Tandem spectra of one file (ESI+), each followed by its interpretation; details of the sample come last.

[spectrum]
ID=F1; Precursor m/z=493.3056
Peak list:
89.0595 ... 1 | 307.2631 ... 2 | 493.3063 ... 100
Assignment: Ion formula probably C30H41N2O4+. A better scan would help confirm this. Estimated probability 0.76. Elutes at 19.0 min.
Peak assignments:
m/z 307.2631 C20H35O2+ loss of C10H6N2O2
m/z 493.3063 C30H41N2O4+ precursor

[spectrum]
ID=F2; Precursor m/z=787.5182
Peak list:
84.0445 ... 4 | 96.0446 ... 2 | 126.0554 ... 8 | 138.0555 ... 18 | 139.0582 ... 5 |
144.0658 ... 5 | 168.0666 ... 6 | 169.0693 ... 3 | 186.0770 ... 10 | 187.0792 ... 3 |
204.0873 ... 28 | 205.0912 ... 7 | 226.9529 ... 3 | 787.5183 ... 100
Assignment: Small ions: 168.0666 C8H10NO3+, 144.0658 C6H10NO3+, 138.0555 C7H8NO2+, 126.0554 C6H8NO2+, 84.0445 C4H6NO+. Elutes at 20.3 min.

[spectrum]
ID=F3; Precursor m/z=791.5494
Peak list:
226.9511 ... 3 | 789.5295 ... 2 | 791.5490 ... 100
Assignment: Ion formula probably C40H80NaO13+. Another ion of the same compound would help confirm this. Elutes at 21.1 min.

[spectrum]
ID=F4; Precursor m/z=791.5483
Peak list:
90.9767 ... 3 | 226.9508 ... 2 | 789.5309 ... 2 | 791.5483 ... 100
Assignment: Ion formula probably C40H80NaO13+. Another ion of the same compound would help confirm this. Elutes at 21.2 min.

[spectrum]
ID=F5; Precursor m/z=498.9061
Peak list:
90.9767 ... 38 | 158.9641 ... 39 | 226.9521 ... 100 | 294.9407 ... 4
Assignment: Reads as inorganic or metal-containing ion. Estimated probability 0.80. Elutes at 21.5 min.

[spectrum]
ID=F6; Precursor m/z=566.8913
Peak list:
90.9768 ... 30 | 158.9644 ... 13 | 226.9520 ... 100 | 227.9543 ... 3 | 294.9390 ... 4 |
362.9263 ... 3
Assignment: Reads as inorganic or metal-containing ion. Estimated probability 0.80. Elutes at 21.6 min.

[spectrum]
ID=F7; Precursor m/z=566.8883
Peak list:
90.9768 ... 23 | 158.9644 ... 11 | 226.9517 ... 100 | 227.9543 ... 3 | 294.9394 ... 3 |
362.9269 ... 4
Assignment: Reads as inorganic or metal-containing ion. Estimated probability 0.80. Elutes at 22.0 min.

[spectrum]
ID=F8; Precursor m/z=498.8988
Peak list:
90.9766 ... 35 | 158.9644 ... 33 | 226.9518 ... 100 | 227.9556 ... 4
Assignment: Reads as inorganic or metal-containing ion. Estimated probability 0.80. Elutes at 22.1 min.

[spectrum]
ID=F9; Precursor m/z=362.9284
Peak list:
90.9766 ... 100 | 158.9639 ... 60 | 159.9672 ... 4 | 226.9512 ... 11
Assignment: Reads as salt cluster ion (C5H5O10Na6+). Estimated probability 0.94. Elutes at 22.1 min.

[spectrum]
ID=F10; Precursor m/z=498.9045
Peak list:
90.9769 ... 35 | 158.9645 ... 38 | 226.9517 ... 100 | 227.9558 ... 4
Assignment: Reads as inorganic or metal-containing ion. Estimated probability 0.80. Elutes at 22.1 min.

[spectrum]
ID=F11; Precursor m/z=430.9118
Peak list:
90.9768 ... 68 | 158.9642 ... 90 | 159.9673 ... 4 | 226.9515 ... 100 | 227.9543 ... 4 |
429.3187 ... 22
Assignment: Reads as inorganic or metal-containing ion. Estimated probability 0.80. Elutes at 22.1 min.

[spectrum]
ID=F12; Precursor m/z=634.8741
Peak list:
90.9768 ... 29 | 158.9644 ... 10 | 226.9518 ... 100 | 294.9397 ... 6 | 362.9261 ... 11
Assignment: Reads as inorganic or metal-containing ion. Estimated probability 0.80. Elutes at 22.1 min.

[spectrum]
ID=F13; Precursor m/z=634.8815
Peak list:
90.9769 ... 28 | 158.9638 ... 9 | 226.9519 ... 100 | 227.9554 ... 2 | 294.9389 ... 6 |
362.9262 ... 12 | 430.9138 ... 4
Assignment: Reads as inorganic or metal-containing ion. Estimated probability 0.80. Elutes at 22.2 min.

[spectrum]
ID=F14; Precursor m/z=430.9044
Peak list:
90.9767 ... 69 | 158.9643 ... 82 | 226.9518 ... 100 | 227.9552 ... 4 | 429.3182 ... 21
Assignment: Reads as inorganic or metal-containing ion. Estimated probability 0.80. Elutes at 22.3 min.

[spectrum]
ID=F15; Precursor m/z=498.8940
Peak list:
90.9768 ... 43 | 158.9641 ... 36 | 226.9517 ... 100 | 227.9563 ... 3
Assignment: Reads as inorganic or metal-containing ion. Estimated probability 0.80. Elutes at 22.5 min.

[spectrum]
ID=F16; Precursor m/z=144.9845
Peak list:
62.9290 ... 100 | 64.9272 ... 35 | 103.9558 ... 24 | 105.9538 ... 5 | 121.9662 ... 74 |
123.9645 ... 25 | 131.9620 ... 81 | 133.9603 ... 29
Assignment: Reads as inorganic or metal-containing ion. Estimated probability 0.80. Elutes at 22.5 min.

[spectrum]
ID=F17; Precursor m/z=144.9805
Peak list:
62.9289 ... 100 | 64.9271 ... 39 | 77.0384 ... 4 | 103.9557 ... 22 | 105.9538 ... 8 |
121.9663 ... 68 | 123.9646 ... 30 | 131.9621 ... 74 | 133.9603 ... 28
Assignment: Reads as inorganic or metal-containing ion. Estimated probability 0.80. Elutes at 22.6 min.

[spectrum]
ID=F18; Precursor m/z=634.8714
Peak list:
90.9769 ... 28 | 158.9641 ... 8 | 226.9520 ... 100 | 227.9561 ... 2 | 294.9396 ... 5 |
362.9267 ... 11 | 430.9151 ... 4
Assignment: Reads as inorganic or metal-containing ion. Estimated probability 0.80. Elutes at 22.6 min.

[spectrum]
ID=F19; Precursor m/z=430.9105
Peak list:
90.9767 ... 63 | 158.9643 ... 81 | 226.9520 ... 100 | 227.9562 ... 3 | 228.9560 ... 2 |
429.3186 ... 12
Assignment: Reads as inorganic or metal-containing ion. Estimated probability 0.80. Elutes at 22.8 min.

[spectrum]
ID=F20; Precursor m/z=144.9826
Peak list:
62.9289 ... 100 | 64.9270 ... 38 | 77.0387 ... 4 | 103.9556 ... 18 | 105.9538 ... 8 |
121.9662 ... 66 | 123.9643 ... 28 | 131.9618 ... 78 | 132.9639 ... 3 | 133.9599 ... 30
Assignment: Reads as inorganic or metal-containing ion. Estimated probability 0.80. Elutes at 23.1 min.

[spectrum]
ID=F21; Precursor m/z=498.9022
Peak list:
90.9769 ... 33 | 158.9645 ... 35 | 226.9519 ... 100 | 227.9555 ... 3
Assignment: Reads as inorganic or metal-containing ion. Estimated probability 0.80. Elutes at 23.1 min.

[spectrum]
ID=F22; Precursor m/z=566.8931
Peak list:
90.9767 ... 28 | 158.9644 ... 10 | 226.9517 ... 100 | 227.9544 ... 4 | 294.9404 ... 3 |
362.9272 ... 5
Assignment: Reads as inorganic or metal-containing ion. Estimated probability 0.80. Elutes at 23.1 min.

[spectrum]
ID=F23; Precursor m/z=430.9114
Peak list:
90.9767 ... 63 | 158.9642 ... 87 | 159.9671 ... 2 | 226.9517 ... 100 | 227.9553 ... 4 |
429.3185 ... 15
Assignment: Reads as inorganic or metal-containing ion. Estimated probability 0.80. Elutes at 23.1 min.

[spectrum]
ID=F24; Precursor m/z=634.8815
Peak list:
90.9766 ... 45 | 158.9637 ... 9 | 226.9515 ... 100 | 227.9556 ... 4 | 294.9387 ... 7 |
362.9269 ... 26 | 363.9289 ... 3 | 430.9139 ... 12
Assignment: Reads as inorganic or metal-containing ion. Estimated probability 0.80. Elutes at 23.1 min.

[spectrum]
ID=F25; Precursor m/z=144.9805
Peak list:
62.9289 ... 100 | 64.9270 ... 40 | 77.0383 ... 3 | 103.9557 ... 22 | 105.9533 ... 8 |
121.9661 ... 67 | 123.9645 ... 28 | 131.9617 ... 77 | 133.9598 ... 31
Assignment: Reads as inorganic or metal-containing ion. Estimated probability 0.80. Elutes at 23.2 min.

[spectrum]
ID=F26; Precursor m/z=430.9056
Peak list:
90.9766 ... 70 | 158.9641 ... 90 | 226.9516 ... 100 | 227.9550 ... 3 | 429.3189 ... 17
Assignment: Reads as inorganic or metal-containing ion. Estimated probability 0.80. Elutes at 23.2 min.

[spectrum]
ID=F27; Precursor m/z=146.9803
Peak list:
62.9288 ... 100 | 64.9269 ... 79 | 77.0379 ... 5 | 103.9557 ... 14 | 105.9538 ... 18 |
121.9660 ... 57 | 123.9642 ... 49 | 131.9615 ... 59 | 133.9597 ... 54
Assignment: Reads as inorganic or metal-containing ion. Estimated probability 0.80. Elutes at 24.0 min.

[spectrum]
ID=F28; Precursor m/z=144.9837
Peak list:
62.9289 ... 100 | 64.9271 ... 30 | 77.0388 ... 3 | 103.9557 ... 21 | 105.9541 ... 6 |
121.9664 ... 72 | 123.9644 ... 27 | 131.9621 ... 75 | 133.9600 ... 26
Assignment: Reads as inorganic or metal-containing ion. Estimated probability 0.80. Elutes at 24.2 min.

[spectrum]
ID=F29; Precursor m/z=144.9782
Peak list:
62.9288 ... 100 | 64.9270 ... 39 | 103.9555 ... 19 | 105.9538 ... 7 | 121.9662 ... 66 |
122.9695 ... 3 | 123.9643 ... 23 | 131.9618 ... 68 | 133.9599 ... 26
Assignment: Reads as inorganic or metal-containing ion. Estimated probability 0.80. Elutes at 24.2 min.

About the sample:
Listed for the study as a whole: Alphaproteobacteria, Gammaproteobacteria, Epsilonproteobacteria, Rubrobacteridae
MS platform: maXis
Material: bacterial cells
Extract: acetone extract of biomass
Method: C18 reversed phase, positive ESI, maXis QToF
Title: A metabolomics toolbox to assess and compare the metabolic potential of unexplored recalcitrant bacteria
Tags: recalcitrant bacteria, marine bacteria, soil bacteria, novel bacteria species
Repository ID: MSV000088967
